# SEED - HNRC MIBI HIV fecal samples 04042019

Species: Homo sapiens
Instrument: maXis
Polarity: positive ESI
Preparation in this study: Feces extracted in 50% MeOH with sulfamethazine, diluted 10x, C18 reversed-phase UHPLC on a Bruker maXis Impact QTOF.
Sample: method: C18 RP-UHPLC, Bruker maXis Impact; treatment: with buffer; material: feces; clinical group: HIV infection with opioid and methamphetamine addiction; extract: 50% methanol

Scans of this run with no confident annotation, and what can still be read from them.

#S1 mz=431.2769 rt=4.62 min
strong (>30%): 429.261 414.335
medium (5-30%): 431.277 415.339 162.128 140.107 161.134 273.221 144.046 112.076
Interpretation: Tentative composition C24H40NaO5+. Another ion of the same compound would help confirm this.

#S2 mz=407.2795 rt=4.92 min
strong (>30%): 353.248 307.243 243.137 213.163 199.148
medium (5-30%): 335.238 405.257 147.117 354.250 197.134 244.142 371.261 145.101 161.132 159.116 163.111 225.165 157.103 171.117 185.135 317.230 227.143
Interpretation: [M+H]+ of C24H38O5, probably 3-alpha-7-beta-12-keto, CC(CCC(=O)O)C1CCC2C3C(O)CC4CC(O)CCC4(C)C3CC(=O)C12C. Confidence 0.80.
Chance of each structure for C24H38O5 [M+H]+: 3-alpha-7-beta-12-keto, CC(CCC(=O)O)C1CCC2C3C(O)CC4CC(O)CCC4(C)C3CC(=O)C12C 0.80; CC(CCC(=O)O)C1CC(=O)C2C3CCC4CC(O)CCC4(C)C3CC(O)C12C 0.03; something else 0.17
Fragment ions: 353.248 = C24H33O2+; 335.238 = C24H31O+; 307.243 = C23H31+; 213.163 = C16H21+; 199.148 = C15H19+; 171.117 = C13H15+; 163.111 = C11H15O+; 161.132 = C12H17+; 147.117 = C11H15+; 145.101 = C11H13+

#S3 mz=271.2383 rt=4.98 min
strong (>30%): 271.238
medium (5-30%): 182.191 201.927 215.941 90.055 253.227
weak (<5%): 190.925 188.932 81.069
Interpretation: Tentative composition C15H31N2O2+. A better scan would help confirm this.

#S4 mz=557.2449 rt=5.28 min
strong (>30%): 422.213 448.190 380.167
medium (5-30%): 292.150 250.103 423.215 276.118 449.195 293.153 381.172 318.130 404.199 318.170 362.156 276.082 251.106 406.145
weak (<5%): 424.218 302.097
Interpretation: Tentatively O-Hydroxyatorvastatin lactone, CC(C)c1c(C(=O)Nc2ccccc2O)c(-c2ccccc2)c(-c2ccc(F)cc2)n1CCC1CC(O)CC(=O)O1 or a related isomer (C33H33FN2O5, [M+H]+). Confidence 0.50.
Chance of each structure for C33H33FN2O5 [M+H]+: O-Hydroxyatorvastatin lactone, CC(C)c1c(C(=O)Nc2ccccc2O)c(-c2ccccc2)c(-c2ccc(F)cc2)n1CCC1CC(O)CC(=O)O1 0.15; P-Hydroxyatorvastatin lactone, CC(C)c1c(C(=O)Nc2ccc(O)cc2)c(-c2ccccc2)c(-c2ccc(F)cc2)n1CCC1CC(O)CC(=O)O1 0.09; something else 0.76
Fragment ions: 448.190 = C30H26NO3+; 380.167 = C23H23FNO3+; 362.156 = C23H21FNO2+; 318.170 = C18H24NO4+; 318.130 = C21H17FNO+; 292.150 = C20H19FN+; 276.118 = C19H15FN+; 276.082 = C18H11FNO+; 250.103 = C17H13FN+

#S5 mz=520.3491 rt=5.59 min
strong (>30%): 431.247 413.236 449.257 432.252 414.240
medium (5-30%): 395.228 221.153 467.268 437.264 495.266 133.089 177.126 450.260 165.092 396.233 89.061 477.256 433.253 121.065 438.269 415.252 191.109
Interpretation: The ion is C26H50NO9+. A better scan would help confirm this. Some main peaks are unassigned, so the spectrum may be mixed.

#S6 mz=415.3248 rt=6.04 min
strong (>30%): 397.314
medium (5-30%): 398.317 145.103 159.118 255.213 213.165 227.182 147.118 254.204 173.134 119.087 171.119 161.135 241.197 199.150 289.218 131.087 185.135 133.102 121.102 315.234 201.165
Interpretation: Losses from the precursor: H2O to 397.314. Fragments with one fitting formula: 121.102 C9H13+.

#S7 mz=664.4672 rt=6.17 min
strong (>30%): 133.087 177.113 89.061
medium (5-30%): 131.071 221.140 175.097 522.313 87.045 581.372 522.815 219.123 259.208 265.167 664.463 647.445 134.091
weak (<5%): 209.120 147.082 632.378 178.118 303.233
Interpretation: Tentative composition C34H66NO11+. Confidence 0.69.
Chance of each structure for C34H62O11 [M+NH4]+: Oxtoxynol-10, CC(C)(C)CC(C)(C)c1ccc(OCCOCCOCCOCCOCCOCCOCCOCCOCCOCCO)cc1 0.35; CCCCCCCCc1ccc(OCCOCCOCCOCCOCCOCCOCCOCCOCCOCCO)cc1 0.08; CCCCCCCCc1ccccc1OCCOCCOCCOCCOCCOCCOCCOCCOCCOCCO 0.06; CC(C)(C)c1ccc(OCCOCCOCCOCCOCCOCCOCCOCCOCCOCCO)c(C(C)(C)C)c1 0.06; CCCCCC(C)(C)c1ccc(OCCOCCOCCOCCOCCOCCOCCOCCOCCOCCO)cc1 0.05; something else 0.40
Fragment ions: 664.463 = C34H66NO11+ precursor; 303.233 = C20H31O2+; 221.140 = C13H19NO2+•; 219.123 = C10H19O5+; 177.113 = C8H17O4+; 175.097 = C8H15O4+; 133.087 = C6H13O3+; 131.071 = C6H11O3+

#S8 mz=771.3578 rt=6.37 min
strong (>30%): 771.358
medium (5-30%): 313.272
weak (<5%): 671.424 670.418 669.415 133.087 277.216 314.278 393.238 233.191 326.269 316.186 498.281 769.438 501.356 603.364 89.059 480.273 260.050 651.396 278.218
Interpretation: Fragments with one fitting formula: 133.087 C6H13O3+, 89.059 C4H9O2+. Commonly read as 133.087 (polyethylene glycol unit), though other structures fit.

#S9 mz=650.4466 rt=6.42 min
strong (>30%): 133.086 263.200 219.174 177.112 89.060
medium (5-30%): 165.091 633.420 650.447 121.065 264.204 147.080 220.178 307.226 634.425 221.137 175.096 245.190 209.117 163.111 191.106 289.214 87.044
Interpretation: Tentatively CCCCCCCCOc1ccc(COCCOCCOCCOCCOCCOCCOCCOCCOCCO)cc1 or a related isomer (C33H60O11, [M+NH4]+). Confidence 0.51.
Fragment ions: 650.447 = C33H64NO11+ precursor; 633.420 = C33H61O11+; 263.200 = C17H27O2+; 245.190 = C17H25O+; 219.174 = C15H23O+; 209.117 = C12H17O3+; 191.106 = C12H15O2+; 177.112 = C8H17O4+; 165.091 = C10H13O2+; 163.111 = C11H15O+; 147.080 = C10H11O+; 133.086 = C6H13O3+; 121.065 = C8H9O+; 89.060 = C4H9O2+; 87.044 = C4H7O2+

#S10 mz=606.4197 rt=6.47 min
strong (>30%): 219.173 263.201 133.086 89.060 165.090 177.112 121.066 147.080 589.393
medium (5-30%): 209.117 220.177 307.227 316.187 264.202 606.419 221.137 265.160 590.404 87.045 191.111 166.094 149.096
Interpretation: Likely formula C31H56O10 ([M+NH4]+, ion C31H60NO10+). Confidence 0.97.
Chance of each structure for C31H56O10 [M+NH4]+: CCCCCCCc1ccc(OCCOCCOCCOCCOCCOCCOCCOCCOCCO)cc1 (in silico) 0.11; CC(C)CC(C)(C)c1ccc(OCCOCCOCCOCCOCCOCCOCCOCCOCCO)cc1 (in silico) 0.06; something else 0.83
Fragment ions: 606.419 = C31H60NO10+ precursor; 589.393 = C31H57O10+; 307.227 = C19H31O3+; 263.201 = C17H27O2+; 209.117 = C12H17O3+; 177.112 = C8H17O4+; 149.096 = C10H13O+; 147.080 = C10H11O+; 133.086 = C6H13O3+; 121.066 = C8H9O+; 89.060 = C4H9O2+; 87.045 = C4H7O2+

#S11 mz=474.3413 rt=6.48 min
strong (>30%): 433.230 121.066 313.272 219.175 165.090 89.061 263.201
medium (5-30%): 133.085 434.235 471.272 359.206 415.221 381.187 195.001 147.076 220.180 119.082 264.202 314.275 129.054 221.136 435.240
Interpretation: Tentative composition C25H48NO7+. A better scan would help confirm this.

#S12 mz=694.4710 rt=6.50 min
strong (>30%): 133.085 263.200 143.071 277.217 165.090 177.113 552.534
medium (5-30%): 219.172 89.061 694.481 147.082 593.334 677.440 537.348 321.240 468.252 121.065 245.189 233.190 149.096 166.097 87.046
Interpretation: The ion is C35H68NO12+. A better scan would help confirm this.

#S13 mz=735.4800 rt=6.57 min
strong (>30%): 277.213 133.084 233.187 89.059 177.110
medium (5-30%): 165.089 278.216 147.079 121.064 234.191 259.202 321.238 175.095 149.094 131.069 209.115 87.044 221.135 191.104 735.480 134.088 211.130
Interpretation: Fragments with one fitting formula: 89.059 C4H9O2+, 87.044 C4H7O2+. Commonly read as 89.059 (polyethylene glycol unit), though other structures fit.

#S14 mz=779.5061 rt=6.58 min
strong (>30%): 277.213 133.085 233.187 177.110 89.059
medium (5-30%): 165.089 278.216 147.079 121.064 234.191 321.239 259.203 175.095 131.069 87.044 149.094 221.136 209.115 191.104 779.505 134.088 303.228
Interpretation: Fragments with one fitting formula: 89.059 C4H9O2+, 87.044 C4H7O2+. Commonly read as 89.059 (polyethylene glycol unit), though other structures fit.

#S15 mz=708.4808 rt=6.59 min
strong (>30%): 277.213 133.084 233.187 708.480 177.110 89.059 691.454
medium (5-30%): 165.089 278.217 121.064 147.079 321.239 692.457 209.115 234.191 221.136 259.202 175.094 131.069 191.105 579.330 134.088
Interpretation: Losses from the precursor: NH3 to 691.454. Fragments with one fitting formula: 89.059 C4H9O2+. Commonly read as 89.059 (polyethylene glycol unit), though other structures fit.

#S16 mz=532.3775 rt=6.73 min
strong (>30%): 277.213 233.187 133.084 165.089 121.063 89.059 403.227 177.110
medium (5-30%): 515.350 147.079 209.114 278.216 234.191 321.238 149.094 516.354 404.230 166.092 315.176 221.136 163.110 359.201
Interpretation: Losses from the precursor: NH3 to 515.350. Fragments with one fitting formula: 89.059 C4H9O2+. Commonly read as 89.059 (polyethylene glycol unit), though other structures fit.

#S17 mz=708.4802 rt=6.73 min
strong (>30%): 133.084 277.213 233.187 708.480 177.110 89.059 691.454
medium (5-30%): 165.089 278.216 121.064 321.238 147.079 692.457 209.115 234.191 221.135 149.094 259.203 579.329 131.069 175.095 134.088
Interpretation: Losses from the precursor: NH3 to 691.454. Fragments with one fitting formula: 89.059 C4H9O2+. Commonly read as 89.059 (polyethylene glycol unit), though other structures fit.

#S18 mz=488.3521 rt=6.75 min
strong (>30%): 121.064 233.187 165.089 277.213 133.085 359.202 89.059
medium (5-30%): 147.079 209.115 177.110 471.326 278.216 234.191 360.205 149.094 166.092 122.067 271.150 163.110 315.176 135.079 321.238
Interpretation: Losses from the precursor: NH3 to 471.326. Fragments with one fitting formula: 89.059 C4H9O2+. Commonly read as 89.059 (polyethylene glycol unit), though other structures fit.

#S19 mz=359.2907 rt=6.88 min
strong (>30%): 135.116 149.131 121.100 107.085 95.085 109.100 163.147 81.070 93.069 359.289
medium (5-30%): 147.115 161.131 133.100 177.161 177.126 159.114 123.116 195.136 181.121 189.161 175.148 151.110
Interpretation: Fragments with one fitting formula: 95.085 C7H11+, 93.069 C7H9+, 81.070 C6H9+.

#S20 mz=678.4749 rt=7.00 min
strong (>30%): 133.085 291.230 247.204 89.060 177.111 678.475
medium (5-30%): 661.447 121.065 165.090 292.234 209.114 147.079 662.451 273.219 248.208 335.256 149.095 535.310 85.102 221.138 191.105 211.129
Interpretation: Fragments with one fitting formula: 121.065 C8H9O+, 89.060 C4H9O2+, 85.102 C6H13+. Commonly read as 89.060 (polyethylene glycol unit), though other structures fit.

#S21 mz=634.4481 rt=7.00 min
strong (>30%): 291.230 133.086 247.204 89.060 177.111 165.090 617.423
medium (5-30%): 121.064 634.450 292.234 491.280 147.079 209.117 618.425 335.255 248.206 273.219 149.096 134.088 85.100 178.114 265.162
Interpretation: Losses from the precursor: NH3 to 617.423. Fragments with one fitting formula: 89.060 C4H9O2+. Commonly read as 89.060 (polyethylene glycol unit), though other structures fit.

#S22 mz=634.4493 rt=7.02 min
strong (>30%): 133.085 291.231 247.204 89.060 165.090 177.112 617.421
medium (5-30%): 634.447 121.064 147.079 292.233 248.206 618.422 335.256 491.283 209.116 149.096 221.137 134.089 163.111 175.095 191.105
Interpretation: Losses from the precursor: NH3 to 617.421. Fragments with one fitting formula: 89.060 C4H9O2+. Commonly read as 89.060 (polyethylene glycol unit), though other structures fit.
